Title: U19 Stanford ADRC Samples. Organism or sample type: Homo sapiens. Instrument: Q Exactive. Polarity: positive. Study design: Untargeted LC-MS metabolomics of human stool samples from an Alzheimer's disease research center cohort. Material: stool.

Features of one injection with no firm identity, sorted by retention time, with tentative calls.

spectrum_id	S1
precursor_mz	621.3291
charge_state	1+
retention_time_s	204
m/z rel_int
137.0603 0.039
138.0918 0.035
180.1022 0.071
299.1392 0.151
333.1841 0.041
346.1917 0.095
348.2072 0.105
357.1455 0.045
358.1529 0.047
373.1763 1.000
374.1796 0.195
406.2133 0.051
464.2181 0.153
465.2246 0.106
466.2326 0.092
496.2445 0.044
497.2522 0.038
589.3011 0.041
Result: Tentative composition C34H45N4O7+.

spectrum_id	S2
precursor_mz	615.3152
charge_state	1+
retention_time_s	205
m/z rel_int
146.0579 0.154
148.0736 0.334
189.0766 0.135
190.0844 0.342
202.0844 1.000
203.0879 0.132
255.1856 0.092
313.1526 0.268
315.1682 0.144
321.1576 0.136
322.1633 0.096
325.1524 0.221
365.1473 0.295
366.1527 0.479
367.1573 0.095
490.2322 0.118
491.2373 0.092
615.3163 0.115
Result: Peaks explained: 202.0844 C10H13NNaO2+, 190.0844 C9H13NNaO2+. Tentatively Urobilinogen, CCC1=C(C)C(Cc2[nH]c(Cc3[nH]c(CC4NC(=O)C(C)=C4CC)c(C)c3CCC(=O)O)c(CCC(=O)O)c2C)NC1=O (C33H44N4O6, [M+Na]+).
Structure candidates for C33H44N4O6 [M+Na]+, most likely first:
Urobilinogen, CCC1=C(C)C(Cc2[nH]c(Cc3[nH]c(CC4NC(=O)C(C)=C4CC)c(C)c3CCC(=O)O)c(CCC(=O)O)c2C)NC1=O, p=63%
CCC1=C(C)C(Cc2[nH]c(Cc3[nH]c(CC4NC(=O)C(CC)=C4C)c(C)c3CCC(=O)O)c(CCC(=O)O)c2C)NC1=O, p=4%
not listed, p=33%

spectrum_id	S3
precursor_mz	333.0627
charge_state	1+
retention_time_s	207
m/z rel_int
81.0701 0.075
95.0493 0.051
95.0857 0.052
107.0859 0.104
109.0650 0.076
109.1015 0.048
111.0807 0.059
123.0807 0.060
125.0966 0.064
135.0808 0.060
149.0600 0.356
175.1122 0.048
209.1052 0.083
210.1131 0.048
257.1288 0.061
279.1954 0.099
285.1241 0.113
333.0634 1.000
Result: Tentatively Sulfadimethoxine, COc1cc(NS(=O)(=O)c2ccc(N)cc2)nc(OC)n1 (C12H14N4O4S, [M+Na]+). Another ion of the same compound would help confirm this.

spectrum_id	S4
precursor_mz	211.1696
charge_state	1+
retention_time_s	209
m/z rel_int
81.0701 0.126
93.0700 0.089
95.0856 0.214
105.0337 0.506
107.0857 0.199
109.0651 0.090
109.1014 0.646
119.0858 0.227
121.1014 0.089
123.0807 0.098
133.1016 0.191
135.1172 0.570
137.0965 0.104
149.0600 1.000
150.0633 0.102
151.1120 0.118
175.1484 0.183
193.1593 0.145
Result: Losses from the precursor: H2O to 193.1593, 2 H2O to 175.1484. Ion C13H23O2+, likely [M+H]+ of C13H22O2; structure open.

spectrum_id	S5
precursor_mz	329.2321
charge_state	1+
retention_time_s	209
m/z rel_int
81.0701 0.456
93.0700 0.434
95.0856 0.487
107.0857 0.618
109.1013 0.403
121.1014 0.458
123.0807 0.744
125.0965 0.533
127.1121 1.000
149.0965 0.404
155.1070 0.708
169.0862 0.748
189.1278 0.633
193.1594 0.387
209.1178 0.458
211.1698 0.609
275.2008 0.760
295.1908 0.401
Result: Losses from the precursor: 3 H2O to 275.2008. Fragment formulas: 275.2008 C18H27O2+, 169.0862 C9H13O3+, 155.1070 C9H15O2+, 127.1121 C8H15O+, 123.0807 C8H11O+, 107.0857 C8H11+. Ion C18H33O5+, likely [M+H]+ of C18H32O5; structure open.

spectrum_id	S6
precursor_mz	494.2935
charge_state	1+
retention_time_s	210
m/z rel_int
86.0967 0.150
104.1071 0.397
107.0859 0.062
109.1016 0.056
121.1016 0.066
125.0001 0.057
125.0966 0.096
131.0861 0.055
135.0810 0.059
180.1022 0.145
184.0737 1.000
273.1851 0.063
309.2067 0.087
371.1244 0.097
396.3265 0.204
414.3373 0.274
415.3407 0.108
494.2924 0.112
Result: Losses from the precursor: SO3 to 414.3373. Fragments with one fitting formula: 125.0966 C8H13O+, 121.1016 C9H13+, 107.0859 C8H11+, 104.1071 C5H14NO+, 86.0967 C5H12N+. Formula candidates: C27H44NO5S+ (score 0.83, explains 84%). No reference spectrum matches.

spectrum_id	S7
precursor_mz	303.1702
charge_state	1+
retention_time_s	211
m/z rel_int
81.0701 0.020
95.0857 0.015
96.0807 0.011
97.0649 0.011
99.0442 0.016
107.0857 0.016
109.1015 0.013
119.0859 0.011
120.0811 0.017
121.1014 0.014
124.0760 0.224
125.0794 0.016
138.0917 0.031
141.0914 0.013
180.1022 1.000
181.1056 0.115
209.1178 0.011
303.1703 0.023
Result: Tentative composition C17H23N2O3+.

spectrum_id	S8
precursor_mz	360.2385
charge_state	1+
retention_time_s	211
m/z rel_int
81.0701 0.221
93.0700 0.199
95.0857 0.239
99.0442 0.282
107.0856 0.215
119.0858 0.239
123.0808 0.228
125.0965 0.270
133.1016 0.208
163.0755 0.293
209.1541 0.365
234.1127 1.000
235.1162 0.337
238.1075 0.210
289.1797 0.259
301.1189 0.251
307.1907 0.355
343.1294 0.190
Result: Ion C18H34NO6+, likely [M+NH4]+ of C18H30O6; structure open. This scan alone may not settle the call.

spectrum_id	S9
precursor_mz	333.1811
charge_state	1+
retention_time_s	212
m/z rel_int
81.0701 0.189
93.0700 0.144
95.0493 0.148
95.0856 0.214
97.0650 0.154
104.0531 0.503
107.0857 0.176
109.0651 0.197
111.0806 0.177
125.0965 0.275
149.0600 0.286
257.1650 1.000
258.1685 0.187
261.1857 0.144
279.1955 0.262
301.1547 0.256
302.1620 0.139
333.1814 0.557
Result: Losses from the precursor: CH4O to 301.1547. Ion C18H25N2O4+, likely [M+H]+ of C18H24N2O4; structure open. This scan alone may not settle the call.

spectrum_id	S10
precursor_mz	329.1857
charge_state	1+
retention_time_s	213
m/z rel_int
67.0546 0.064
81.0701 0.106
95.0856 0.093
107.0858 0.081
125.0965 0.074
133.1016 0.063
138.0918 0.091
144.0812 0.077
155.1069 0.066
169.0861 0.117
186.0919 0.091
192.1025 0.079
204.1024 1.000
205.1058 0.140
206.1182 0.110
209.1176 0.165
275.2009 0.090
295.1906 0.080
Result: Ion C19H25N2O3+, likely [M+H]+ of C19H24N2O3; structure open. This scan alone may not settle the call.
Structure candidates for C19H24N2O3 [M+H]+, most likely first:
CC(C)(C)c1cnc(CN2CCC(CC(=O)O)c3ccccc32)o1 (in silico), p=5%
CC(C)(C)c1coc(CN2CCC(CC(=O)O)c3ccccc32)n1 (in silico), p=5%
not listed, p=90%

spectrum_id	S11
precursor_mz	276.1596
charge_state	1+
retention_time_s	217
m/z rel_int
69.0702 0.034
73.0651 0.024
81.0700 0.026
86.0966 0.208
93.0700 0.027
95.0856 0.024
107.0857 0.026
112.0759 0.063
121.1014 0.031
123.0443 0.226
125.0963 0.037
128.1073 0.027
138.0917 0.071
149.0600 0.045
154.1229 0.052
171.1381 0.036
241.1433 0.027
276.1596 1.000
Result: Peaks explained: 138.0917 C8H12NO+, 123.0443 C7H7O2+, 86.0966 C5H12N+. Ion C16H22NO3+, likely [M+H]+ of C16H21NO3; structure open.
Structure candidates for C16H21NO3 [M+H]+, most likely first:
O=C(C=CCCc1ccc(O)c(O)c1)N1CCCCC1 (in silico), p=18%
not listed, p=82%

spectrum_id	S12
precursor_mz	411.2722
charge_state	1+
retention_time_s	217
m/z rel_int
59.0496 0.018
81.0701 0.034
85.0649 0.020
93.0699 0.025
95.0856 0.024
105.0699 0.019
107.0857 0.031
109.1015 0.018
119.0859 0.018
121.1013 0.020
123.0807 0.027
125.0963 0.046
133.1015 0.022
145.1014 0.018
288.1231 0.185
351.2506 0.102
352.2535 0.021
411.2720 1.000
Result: Losses from the precursor: C2H4O2 to 351.2506. Ion C21H40NaO6+, likely [M+Na]+ of C21H40O6; structure open. This scan alone may not settle the call.

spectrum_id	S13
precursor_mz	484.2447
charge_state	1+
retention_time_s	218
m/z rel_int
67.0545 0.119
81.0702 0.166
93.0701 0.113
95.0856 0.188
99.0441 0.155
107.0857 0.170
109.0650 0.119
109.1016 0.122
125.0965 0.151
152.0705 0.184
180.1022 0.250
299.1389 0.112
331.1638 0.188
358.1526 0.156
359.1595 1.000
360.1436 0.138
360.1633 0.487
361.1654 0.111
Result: The ion is C26H34N3O6+. Likely class: Tetrapyrroles and derivatives. This scan alone may not settle the call.

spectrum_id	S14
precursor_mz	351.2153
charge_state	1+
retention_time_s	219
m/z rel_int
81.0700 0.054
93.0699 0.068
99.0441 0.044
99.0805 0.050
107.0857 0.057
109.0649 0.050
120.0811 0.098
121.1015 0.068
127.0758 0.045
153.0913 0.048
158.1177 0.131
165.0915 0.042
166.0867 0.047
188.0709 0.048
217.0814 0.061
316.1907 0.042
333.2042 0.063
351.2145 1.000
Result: Losses from the precursor: H2O to 333.2042. Fragments with one fitting formula: 158.1177 C8H16NO2+, 121.1015 C9H13+, 120.0811 C8H10N+, 107.0857 C8H11+, 93.0699 C7H9+. Formula: undetermined. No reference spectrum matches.

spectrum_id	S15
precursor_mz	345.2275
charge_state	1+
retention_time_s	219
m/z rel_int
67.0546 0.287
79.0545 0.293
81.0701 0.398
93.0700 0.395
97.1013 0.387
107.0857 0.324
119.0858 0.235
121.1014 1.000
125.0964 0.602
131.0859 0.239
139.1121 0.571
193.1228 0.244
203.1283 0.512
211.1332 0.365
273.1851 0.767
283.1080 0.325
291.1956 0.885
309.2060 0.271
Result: Losses from the precursor: 2 H2O to 309.2060, 3 H2O to 291.1956. Ion C18H33O6+, likely [M+H]+ of C18H32O6; structure open.
